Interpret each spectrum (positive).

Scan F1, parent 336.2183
85.031 16
165.058 21
203.104 22
204.114 16
209.039 18
221.062 15
221.119 100
222.065 12
222.126 11 C16H16N+
240.047 14
277.157 17
277.193 11
278.188 20
298.934 10
Assignment: Ion formula probably C19H30NO4+. A better scan would help confirm this. Estimated probability 0.72. Retention 360 s.

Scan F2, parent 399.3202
112.061 9
112.077 26 C6H10NO+
115.083 16
175.106 100 C7H15N2O3+
236.217 14
249.162 7
252.151 10
290.285 9 C20H36N+
316.924 9
358.317 13
360.168 14
375.055 11
381.236 12
381.316 31
382.338 8
397.287 29
399.319 50 C22H43N2O4+ (precursor)
Assignment: Ion formula probably C22H43N2O4+. A better scan would help confirm this. Estimated probability 0.76. Retention 362 s.

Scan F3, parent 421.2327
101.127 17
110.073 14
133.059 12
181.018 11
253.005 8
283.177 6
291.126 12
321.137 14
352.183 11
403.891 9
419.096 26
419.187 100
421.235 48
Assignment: Composition C18H39NaO7P+; not identified further. A better scan would help confirm this. Much of the strong signal is not assigned to this ion. Retention 371 s.

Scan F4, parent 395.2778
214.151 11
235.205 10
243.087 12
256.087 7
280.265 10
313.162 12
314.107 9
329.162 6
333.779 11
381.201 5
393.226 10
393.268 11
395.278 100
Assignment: Ion formula probably C21H40NaO5+. Another ion of the same compound would help confirm this. Retention 378 s.

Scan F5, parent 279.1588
149.023 100 C8H5O3+
150.025 11
205.085 33 C12H13O3+ (loss of C4H10O)
206.087 7
223.094 4 C12H15O4+ (loss of C4H8)
277.204 4
Assignment: Tentatively Dibutyl phthalate, CCCCOC(=O)c1ccccc1C(=O)OCCCC or a related isomer (C16H22O4, [M+H]+). A better scan would help confirm this. Estimated probability 0.55. Retention 380 s.
Candidates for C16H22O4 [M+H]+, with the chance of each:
Dibutyl phthalate, CCCCOC(=O)c1ccccc1C(=O)OCCCC: 0.26
Diisobutyl phthalate, CC(C)COC(=O)c1ccccc1C(=O)OCC(C)C: 0.05
Octyl hydrogen phthalate, CCCCCCCCOC(=O)c1ccccc1C(=O)O: 0.03
Butyl isobutyl phthalate, CCCCOC(=O)c1ccccc1C(=O)OCC(C)C: 0.03
other: 0.63

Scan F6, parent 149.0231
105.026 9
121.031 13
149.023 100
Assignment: Ion formula probably C8H5O3+. Possibly formed in the source. Retention 380 s.

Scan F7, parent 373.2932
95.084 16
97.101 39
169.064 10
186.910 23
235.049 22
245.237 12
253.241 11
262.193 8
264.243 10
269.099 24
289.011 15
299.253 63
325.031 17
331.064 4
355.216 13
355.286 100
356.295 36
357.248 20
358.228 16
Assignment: Ion formula probably C21H41O5+. A better scan would help confirm this. Much of the strong signal is not assigned to this ion. Retention 381 s.

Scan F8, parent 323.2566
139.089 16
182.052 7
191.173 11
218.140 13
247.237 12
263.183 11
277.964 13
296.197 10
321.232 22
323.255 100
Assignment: Ion formula probably C20H35O3+. A better scan would help confirm this. Retention 382 s.

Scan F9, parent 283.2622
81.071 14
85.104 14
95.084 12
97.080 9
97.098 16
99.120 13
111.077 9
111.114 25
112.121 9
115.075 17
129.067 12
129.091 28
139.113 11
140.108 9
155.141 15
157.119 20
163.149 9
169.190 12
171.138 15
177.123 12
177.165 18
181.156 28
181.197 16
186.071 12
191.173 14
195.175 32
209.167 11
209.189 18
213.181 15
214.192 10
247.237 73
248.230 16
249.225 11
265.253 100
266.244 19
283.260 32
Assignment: Composition C18H35O2+; not identified further. Retention 384 s.

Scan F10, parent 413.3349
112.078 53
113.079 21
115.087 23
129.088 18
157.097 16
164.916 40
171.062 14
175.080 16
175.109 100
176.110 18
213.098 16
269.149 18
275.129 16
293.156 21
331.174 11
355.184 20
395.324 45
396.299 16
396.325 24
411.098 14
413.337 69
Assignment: Composition C23H45N2O4+; not identified further. A better scan would help confirm this. Retention 385 s.

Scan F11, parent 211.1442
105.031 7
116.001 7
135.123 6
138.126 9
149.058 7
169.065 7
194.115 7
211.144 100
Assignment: Ion formula probably C11H19N2O2+. A better scan would help confirm this. Retention 387 s.

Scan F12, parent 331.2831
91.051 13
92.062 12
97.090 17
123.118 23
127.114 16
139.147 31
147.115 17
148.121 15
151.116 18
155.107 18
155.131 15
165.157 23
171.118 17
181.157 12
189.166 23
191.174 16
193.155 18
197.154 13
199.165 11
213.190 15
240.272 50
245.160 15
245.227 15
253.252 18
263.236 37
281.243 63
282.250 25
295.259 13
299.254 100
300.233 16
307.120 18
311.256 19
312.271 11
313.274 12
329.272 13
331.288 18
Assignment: Ion formula probably C19H39O4+. Much of the strong signal is not assigned to this ion. Retention 388 s.

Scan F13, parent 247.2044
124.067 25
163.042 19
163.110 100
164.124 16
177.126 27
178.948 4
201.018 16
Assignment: Formula candidates: C17H27O+ (score 0.61, explains 44%). Assuming C17H27O+: assigned ions: 177.126 C12H17O+, 163.110 C11H15O+. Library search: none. Retention 392 s.

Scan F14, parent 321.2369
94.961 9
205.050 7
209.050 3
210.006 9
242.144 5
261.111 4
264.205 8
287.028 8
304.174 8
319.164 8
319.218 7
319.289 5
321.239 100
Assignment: Ion formula probably C18H34NaO3+. Another ion of the same compound would help confirm this. Retention 394 s.

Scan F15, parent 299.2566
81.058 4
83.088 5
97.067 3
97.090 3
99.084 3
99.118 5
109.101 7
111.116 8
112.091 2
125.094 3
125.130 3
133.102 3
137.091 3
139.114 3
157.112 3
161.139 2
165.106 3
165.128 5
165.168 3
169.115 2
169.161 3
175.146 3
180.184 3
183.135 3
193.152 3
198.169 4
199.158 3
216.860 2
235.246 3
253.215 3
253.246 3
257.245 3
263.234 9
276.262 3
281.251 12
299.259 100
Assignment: Composition C18H35O3+; not identified further. Retention 394 s.

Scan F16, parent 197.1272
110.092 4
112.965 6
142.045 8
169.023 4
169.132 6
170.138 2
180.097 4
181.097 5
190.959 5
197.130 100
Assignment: Composition C10H17N2O2+; not identified further. A better scan would help confirm this. Retention 400 s.

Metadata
Species: Staphylococcus epidermidis
Mass spectrometer: maXis
Sample: setting: healthy human skin isolate; material: bacterial culture supernatant extract; extract: methanol; medium: Tryptic Soy Broth
Dataset: Staphylococcus healthy skin isolates
Repository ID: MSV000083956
